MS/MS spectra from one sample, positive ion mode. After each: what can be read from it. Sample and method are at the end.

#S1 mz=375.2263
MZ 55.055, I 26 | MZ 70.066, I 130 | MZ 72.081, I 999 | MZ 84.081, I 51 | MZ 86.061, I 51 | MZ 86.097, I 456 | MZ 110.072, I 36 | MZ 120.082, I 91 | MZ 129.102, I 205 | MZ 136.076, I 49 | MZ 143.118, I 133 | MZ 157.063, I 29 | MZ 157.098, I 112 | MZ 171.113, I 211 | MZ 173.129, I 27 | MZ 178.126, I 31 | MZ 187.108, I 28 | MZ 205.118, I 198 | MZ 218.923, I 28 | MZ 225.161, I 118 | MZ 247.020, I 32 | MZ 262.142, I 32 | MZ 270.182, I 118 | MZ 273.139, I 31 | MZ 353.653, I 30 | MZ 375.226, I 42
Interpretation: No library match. No confident formula. Fragments with one fitting formula: 171.113 C8H15N2O2+, 143.118 C7H15N2O+, 129.102 C6H13N2O+, 86.097 C5H12N+, 86.061 C4H8NO+, 84.081 C5H10N+, 72.081 C4H10N+, 70.066 C4H8N+. Commonly read as 86.097 (leucine or isoleucine immonium), though other structures fit. It comes off at 82 s.

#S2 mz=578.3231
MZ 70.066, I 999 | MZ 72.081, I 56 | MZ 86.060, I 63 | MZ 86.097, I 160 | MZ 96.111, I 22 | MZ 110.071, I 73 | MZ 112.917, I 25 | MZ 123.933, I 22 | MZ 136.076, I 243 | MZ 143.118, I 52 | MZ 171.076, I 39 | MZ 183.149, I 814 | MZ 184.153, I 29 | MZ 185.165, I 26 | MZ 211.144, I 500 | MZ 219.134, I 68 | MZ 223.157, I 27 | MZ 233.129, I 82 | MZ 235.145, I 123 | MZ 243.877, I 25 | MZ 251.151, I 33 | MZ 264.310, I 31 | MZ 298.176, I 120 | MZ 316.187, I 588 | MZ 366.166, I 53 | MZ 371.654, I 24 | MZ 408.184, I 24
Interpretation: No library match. Formula candidates: C33H44N3O6+ (93% of fragment height). Fragments with one fitting formula: 143.118 C7H15N2O+, 136.076 C8H10NO+, 110.071 C5H8N3+, 86.097 C5H12N+, 86.060 C4H8NO+, 72.081 C4H10N+, 70.066 C4H8N+. Commonly read as 136.076 (tyrosine immonium), 86.097 (leucine or isoleucine immonium), 70.066 (proline immonium), though other structures fit. It comes off at 232 s.

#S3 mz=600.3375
MZ 70.066, I 200, ann C4H8N+ | MZ 72.081, I 366, ann C4H10N+ | MZ 84.081, I 29 | MZ 86.060, I 282, ann C4H8NO+ | MZ 86.097, I 425, ann C5H12N+ | MZ 102.091, I 34 | MZ 129.102, I 110, ann C6H13N2O+ | MZ 132.065, I 29 | MZ 143.082, I 270, ann C6H11N2O2+ | MZ 157.097, I 84, ann C7H13N2O2+ | MZ 171.077, I 999, ann C7H11N2O3+ | MZ 188.103, I 117, ann C7H14N3O3+ | MZ 189.123, I 127, ann C8H17N2O3+ | MZ 242.150, I 127, ann C11H20N3O3+ | MZ 244.131, I 49, ann C11H14N7+ | MZ 270.145, I 429, ann C12H20N3O4+ | MZ 345.178, I 76, ann C14H25N4O6+ | MZ 359.193, I 600, ann C15H27N4O6+ | MZ 370.213, I 32 | MZ 511.288, I 39
Interpretation: Ion C26H46N7O9+, likely [M+H]+ of C26H45N7O9; structure open. Estimated probability 0.89. It comes off at 226 s.

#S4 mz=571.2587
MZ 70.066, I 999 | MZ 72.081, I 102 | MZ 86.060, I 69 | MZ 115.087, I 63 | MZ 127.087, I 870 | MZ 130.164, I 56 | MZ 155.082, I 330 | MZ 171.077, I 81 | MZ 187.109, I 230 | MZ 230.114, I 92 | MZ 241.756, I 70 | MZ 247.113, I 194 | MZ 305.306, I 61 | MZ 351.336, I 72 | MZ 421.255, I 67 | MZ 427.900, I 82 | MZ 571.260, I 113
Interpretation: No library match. No confident formula. Fragments with one fitting formula: 155.082 C7H11N2O2+, 127.087 C6H11N2O+, 115.087 C5H11N2O+, 86.060 C4H8NO+, 70.066 C4H8N+. Commonly read as 70.066 (proline immonium), though other structures fit. It comes off at 97 s.

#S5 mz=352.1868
MZ 70.066, I 30 | MZ 86.097, I 306, ann C5H12N+ | MZ 119.049, I 33 | MZ 120.081, I 38 | MZ 136.076, I 999, ann C8H10NO+ | MZ 189.124, I 99, ann C8H17N2O3+ | MZ 249.160, I 433, ann C14H21N2O2+ | MZ 277.155, I 103, ann C15H21N2O3+ (loss of C2H5NO2)
Interpretation: Tentatively Tyr-Leu-Gly, CC(C)CC(NC(=O)C(N)Cc1ccc(O)cc1)C(=O)NCC(=O)O or a related isomer (C17H25N3O5, [M+H]+). Estimated probability 0.53. It comes off at 84 s.
Structure candidates for C17H25N3O5 [M+H]+, most likely first: 0.40 Tyr-Leu-Gly, CC(C)CC(NC(=O)C(N)Cc1ccc(O)cc1)C(=O)NCC(=O)O; 0.11 Tyr-Ile-Gly, CCC(C)C(NC(=O)C(N)Cc1ccc(O)cc1)C(=O)NCC(=O)O; 0.49 other

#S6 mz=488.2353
MZ 68.050, I 55, ann C4H6N+ | MZ 70.066, I 227, ann C4H8N+ | MZ 84.044, I 24 | MZ 84.081, I 35 | MZ 86.060, I 760, ann C4H8NO+ | MZ 86.097, I 83, ann C5H12N+ | MZ 120.081, I 54, ann C8H10N+ | MZ 129.102, I 51, ann C6H13N2O+ | MZ 130.050, I 28 | MZ 143.082, I 262, ann C6H11N2O2+ | MZ 143.118, I 164, ann C7H15N2O+ | MZ 147.077, I 24 | MZ 148.061, I 43, ann C5H10NO4+ | MZ 171.076, I 403, ann C7H11N2O3+ | MZ 187.071, I 35 | MZ 205.082, I 136, ann C7H13N2O5+ | MZ 217.134, I 55, ann C13H17N2O+ | MZ 233.753, I 20 | MZ 244.129, I 79, ann C10H18N3O4+ | MZ 245.130, I 35 | MZ 300.121, I 27 | MZ 318.130, I 999, ann C12H20N3O7+ | MZ 341.181, I 31
Interpretation: Tentatively CC(C)CC(NC(=O)CN)C(=O)N1CC(O)CC1C(=O)NCC(=O)NC(CCC(=O)O)C(=O)O or a related isomer (C20H33N5O9, [M+H]+). Estimated probability 0.52. It comes off at 81 s.
Structure candidates for C20H33N5O9 [M+H]+, most likely first: 0.41 CC(C)CC(NC(=O)CN)C(=O)N1CC(O)CC1C(=O)NCC(=O)NC(CCC(=O)O)C(=O)O; 0.04 CCC(C)C(NC(=O)CN)C(=O)N1CC(O)CC1C(=O)NCC(=O)NC(CCC(=O)O)C(=O)O (in silico); 0.55 other

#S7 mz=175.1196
MZ 55.055, I 31 | MZ 60.056, I 170 | MZ 70.065, I 321, ann C4H8N+ | MZ 72.081, I 999, ann C4H10N+ | MZ 112.076, I 127 | MZ 112.087, I 22 | MZ 116.071, I 203, ann C5H10NO2+ from *CCCC(N)C(=O)O | MZ 118.065, I 86 | MZ 118.086, I 380, ann C5H12NO2+ from *CCCC(N)C(=O)O | MZ 129.102, I 446 | MZ 130.065, I 81 | MZ 130.098, I 65, ann C5H12N3O+ (loss of CH3NO) | MZ 132.045, I 40 | MZ 157.076, I 131 | MZ 158.060, I 109 | MZ 158.093, I 71, ann C6H12N3O2+ (loss of NH3) | MZ 175.120, I 245, ann precursor
Interpretation: Likely Arginine, NC(N)=NCCCC(N)C(=O)O (C6H14N4O2, [M+H]+). Estimated probability 0.80. It comes off at 38 s.
Structure candidates for C6H14N4O2 [M+H]+, most likely first: 0.80 Arginine, NC(N)=NCCCC(N)C(=O)O; 0.20 other

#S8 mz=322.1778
MZ 60.056, I 28 | MZ 70.066, I 103, ann C4H8N+ | MZ 72.081, I 573, ann C4H10N+ | MZ 86.097, I 27 | MZ 112.087, I 30 | MZ 120.081, I 999, ann C8H10N+ | MZ 175.119, I 58 | MZ 219.150, I 514, ann C13H19N2O+ | MZ 223.108, I 297, ann C11H15N2O3+ (loss of C5H9NO) | MZ 247.145, I 152, ann C14H19N2O2+ (loss of C2H5NO2) | MZ 305.161, I 26
Interpretation: Likely Val-Phe-Gly, CC(C)C(N)C(=O)NC(Cc1ccccc1)C(=O)NCC(=O)O or a close isomer (C16H23N3O4, [M+H]+). Estimated probability 0.73. It comes off at 88 s.
Structure candidates for C16H23N3O4 [M+H]+, most likely first: 0.73 Val-Phe-Gly, CC(C)C(N)C(=O)NC(Cc1ccccc1)C(=O)NCC(=O)O; 0.27 other

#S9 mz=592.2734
MZ 71.949, I 47 | MZ 86.060, I 431, ann C4H8NO+ | MZ 120.081, I 176, ann C8H10N+ | MZ 129.065, I 57, ann C5H9N2O2+ | MZ 143.082, I 416, ann C6H11N2O2+ | MZ 147.077, I 97, ann C5H11N2O3+ | MZ 153.156, I 47 | MZ 171.076, I 999, ann C7H11N2O3+ | MZ 177.103, I 131, ann C10H13N2O+ | MZ 188.104, I 161, ann C7H14N3O3+ | MZ 190.012, I 51 | MZ 192.975, I 55 | MZ 200.103, I 51, ann C8H14N3O3+ | MZ 214.120, I 148, ann C9H16N3O3+ | MZ 242.114, I 857, ann C10H16N3O4+ | MZ 285.157, I 169, ann C12H21N4O4+ | MZ 313.152, I 226, ann C13H21N4O5+ | MZ 354.234, I 52 | MZ 354.864, I 58 | MZ 388.184, I 739, ann C15H26N5O7+ | MZ 508.938, I 59
Interpretation: Ion C26H38N7O9+, likely [M+H]+ of C26H37N7O9; structure open. Estimated probability 0.80. It comes off at 128 s.
Structure candidates for C26H37N7O9 [M+H]+, most likely first: 0.15 CC(NC(=O)CNC(=O)C1CC(O)CN1C(=O)C(Cc1ccccc1)NC(=O)CN)C(=O)NC(C)C(=O)NCC(=O)O (in silico); 0.85 other

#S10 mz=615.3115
MZ 50.957, I 53 | MZ 55.050, I 52 | MZ 70.066, I 176, ann C4H8N+ | MZ 83.968, I 53 | MZ 85.116, I 52 | MZ 86.060, I 378, ann C4H8NO+ | MZ 86.097, I 148, ann C5H12N+ | MZ 101.071, I 106, ann C4H9N2O+ | MZ 129.066, I 72, ann C5H9N2O2+ | MZ 129.103, I 65, ann C6H13N2O+ | MZ 142.093, I 64 | MZ 143.082, I 108, ann C6H11N2O2+ | MZ 143.118, I 104, ann C7H15N2O+ | MZ 155.082, I 98, ann C7H11N2O2+ | MZ 169.134, I 64, ann C9H17N2O+ | MZ 171.076, I 173, ann C7H11N2O3+ | MZ 197.129, I 176, ann C10H17N2O2+ | MZ 200.103, I 100, ann C8H14N3O3+ | MZ 212.103, I 99, ann C9H14N3O3+ | MZ 225.240, I 64 | MZ 229.130, I 112, ann C9H17N4O3+ | MZ 246.109, I 999, ann C9H16N3O5+ | MZ 247.112, I 227 | MZ 257.125, I 326 | MZ 268.166, I 146, ann C13H22N3O3+ | MZ 325.186, I 63, ann C14H29O8+ | MZ 342.214, I 365, ann C15H28N5O4+ | MZ 370.209, I 232, ann C16H28N5O5+
Interpretation: Ion formula probably C25H43N8O10+. Estimated probability 0.65. It comes off at 89 s.

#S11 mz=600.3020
MZ 70.066, I 30 | MZ 86.060, I 284, ann C4H8NO+ | MZ 86.096, I 42, ann C5H12N+ | MZ 95.089, I 28 | MZ 143.082, I 72, ann C6H11N2O2+ | MZ 143.118, I 126, ann C7H15N2O+ | MZ 145.052, I 38 | MZ 158.955, I 33 | MZ 171.077, I 544, ann C7H11N2O3+ | MZ 188.103, I 62, ann C7H14N3O3+ | MZ 189.087, I 999, ann C7H13N2O4+ | MZ 193.876, I 39 | MZ 214.120, I 56 | MZ 219.934, I 31 | MZ 220.234, I 34 | MZ 242.114, I 472, ann C10H16N3O4+ | MZ 260.123, I 55 | MZ 271.142, I 36 | MZ 278.147, I 32 | MZ 299.136, I 110, ann C12H19N4O5+ | MZ 384.225, I 97, ann C17H30N5O5+ | MZ 412.219, I 130 | MZ 430.195, I 225, ann C17H28N5O8+ | MZ 523.322, I 36
Interpretation: Ion C25H42N7O10+, likely [M+H]+ of C25H41N7O10; structure open. Estimated probability 0.77. It comes off at 95 s.

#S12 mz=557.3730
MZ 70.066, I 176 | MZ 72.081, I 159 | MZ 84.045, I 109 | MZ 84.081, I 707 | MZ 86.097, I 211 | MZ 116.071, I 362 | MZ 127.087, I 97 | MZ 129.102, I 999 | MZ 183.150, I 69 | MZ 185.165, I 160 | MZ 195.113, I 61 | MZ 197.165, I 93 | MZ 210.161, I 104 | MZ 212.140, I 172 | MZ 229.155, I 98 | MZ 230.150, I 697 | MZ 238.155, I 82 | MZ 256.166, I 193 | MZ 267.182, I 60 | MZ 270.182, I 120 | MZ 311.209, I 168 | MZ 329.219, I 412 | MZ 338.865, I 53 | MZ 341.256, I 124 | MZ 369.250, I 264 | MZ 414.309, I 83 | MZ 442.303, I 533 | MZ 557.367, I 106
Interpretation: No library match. No confident formula. Fragments with one fitting formula: 129.102 C6H13N2O+, 127.087 C6H11N2O+, 116.071 C5H10NO2+, 86.097 C5H12N+, 84.081 C5H10N+, 84.045 C4H6NO+, 72.081 C4H10N+, 70.066 C4H8N+. Commonly read as 86.097 (leucine or isoleucine immonium), 84.081 (lysine or pipecolate immonium), 70.066 (proline immonium), though other structures fit. It comes off at 92 s.

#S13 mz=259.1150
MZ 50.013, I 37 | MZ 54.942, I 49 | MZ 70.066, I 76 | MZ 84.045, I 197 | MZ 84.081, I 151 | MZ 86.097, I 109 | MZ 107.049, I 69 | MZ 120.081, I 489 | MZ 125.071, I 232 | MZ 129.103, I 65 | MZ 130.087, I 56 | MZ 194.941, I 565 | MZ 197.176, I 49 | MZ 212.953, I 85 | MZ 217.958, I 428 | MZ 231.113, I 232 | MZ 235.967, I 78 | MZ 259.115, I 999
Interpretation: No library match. No confident formula. Fragments with one fitting formula: 129.103 C6H13N2O+, 125.071 C6H9N2O+, 120.081 C8H10N+, 107.049 C7H7O+, 84.081 C5H10N+. Commonly read as 120.081 (phenylalanine immonium), 84.081 (lysine or pipecolate immonium), though other structures fit. It comes off at 107 s.

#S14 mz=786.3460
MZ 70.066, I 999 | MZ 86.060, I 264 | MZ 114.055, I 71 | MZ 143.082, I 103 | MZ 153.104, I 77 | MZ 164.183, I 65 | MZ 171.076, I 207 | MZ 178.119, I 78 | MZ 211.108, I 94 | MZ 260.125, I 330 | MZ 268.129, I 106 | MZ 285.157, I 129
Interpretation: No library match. No confident formula. Fragments with one fitting formula: 171.076 C7H11N2O3+, 143.082 C6H11N2O2+, 114.055 C5H8NO2+, 86.060 C4H8NO+, 70.066 C4H8N+. Commonly read as 70.066 (proline immonium), though other structures fit. It comes off at 197 s.

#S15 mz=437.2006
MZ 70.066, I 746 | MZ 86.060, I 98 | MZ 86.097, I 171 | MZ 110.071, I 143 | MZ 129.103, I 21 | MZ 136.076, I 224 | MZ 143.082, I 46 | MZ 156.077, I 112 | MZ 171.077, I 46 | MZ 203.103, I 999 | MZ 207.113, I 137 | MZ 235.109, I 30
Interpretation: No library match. No confident formula. Fragments with one fitting formula: 156.077 C6H10N3O2+, 136.076 C8H10NO+, 110.071 C5H8N3+, 86.097 C5H12N+, 86.060 C4H8NO+, 70.066 C4H8N+. Commonly read as 136.076 (tyrosine immonium), 86.097 (leucine or isoleucine immonium), 70.066 (proline immonium), though other structures fit. It comes off at 71 s.

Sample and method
Source: Adlercreutzia equolifaciens
MS platform: Q Exactive
Medium: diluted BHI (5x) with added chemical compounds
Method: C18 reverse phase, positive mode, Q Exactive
Extract: methanol-water (1:1)
Time: 120 h
Setting: anaerobic culture
Title: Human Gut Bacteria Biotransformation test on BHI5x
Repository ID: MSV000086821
